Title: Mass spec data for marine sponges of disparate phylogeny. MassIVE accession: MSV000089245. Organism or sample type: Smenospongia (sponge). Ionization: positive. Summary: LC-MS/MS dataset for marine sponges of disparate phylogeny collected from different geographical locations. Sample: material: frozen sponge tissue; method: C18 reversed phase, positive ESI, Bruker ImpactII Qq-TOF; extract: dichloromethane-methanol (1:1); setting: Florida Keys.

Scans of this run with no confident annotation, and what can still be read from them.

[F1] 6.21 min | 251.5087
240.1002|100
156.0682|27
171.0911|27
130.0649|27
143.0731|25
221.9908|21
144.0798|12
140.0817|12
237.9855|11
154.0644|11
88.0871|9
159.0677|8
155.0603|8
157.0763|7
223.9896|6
Unassigned.

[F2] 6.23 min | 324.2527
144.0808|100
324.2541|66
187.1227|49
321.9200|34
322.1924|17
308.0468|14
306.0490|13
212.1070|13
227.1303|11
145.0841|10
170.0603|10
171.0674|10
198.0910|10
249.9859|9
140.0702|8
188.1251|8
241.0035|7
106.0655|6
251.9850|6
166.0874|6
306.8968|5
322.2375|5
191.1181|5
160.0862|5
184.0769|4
Fragments: 144.0808 C10H10N+, 140.0702 C7H10NO2+, 106.0655 C7H8N+. Tentative composition C19H34NO3+.

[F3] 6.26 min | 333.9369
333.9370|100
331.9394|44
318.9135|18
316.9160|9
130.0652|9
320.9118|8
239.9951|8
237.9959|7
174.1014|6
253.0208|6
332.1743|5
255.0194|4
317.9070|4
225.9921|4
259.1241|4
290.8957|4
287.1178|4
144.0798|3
Low-mass fragments fit 130.0652 C9H8N+. Commonly read as 130.0652 (indole methylene), though other structures fit.

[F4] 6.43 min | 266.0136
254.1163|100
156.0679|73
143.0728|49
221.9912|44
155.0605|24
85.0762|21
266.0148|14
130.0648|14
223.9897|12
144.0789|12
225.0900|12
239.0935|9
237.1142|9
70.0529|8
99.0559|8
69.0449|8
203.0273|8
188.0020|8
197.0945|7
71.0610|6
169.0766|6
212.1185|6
Unknown.

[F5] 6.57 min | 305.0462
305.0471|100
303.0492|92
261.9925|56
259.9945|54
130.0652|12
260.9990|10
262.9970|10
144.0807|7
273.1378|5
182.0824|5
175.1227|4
No annotation.

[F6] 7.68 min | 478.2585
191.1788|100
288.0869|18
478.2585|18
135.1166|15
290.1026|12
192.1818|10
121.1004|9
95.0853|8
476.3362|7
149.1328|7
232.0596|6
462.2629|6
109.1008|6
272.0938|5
Tentative composition C29H36NO5+. A better scan would help confirm this. Confidence 0.62.

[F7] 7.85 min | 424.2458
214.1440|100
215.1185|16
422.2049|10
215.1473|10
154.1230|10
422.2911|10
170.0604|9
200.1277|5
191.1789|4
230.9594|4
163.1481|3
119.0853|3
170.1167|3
Low-mass fragments fit 154.1230 C9H16NO+. Candidate ion formulas, none certain: C19H39NO7P+ 0.47.

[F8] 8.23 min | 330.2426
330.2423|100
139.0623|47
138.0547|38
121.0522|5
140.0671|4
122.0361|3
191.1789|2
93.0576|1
Low-mass fragments fit 138.0547 C7H8NO2+. Candidate ion formulas, none certain: C21H32NO2+ 0.87. The first would be C21H31NO2 as [M+H]+.
